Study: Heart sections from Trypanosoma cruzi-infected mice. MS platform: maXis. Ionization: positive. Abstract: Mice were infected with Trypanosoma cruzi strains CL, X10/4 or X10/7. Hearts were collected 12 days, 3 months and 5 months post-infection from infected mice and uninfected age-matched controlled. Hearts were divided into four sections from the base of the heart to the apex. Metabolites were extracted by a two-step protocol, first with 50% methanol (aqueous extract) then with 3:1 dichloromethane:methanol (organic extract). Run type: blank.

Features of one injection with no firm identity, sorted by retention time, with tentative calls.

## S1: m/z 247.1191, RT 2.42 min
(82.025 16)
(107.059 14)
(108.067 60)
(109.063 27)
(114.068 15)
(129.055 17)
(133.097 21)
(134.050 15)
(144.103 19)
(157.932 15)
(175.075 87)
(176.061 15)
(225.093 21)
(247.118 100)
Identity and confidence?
Tentative formulas, best first: C12H15N4O2+, score 0.22. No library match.

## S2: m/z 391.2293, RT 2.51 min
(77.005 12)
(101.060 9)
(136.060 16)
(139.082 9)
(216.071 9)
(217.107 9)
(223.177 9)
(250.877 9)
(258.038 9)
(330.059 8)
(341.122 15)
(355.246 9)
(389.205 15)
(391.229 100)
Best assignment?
No confident formula. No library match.

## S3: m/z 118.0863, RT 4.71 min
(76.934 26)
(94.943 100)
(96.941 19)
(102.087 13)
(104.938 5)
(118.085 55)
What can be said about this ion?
Tentative composition C5H12NO2+. Much of the strong signal is not assigned to this ion.
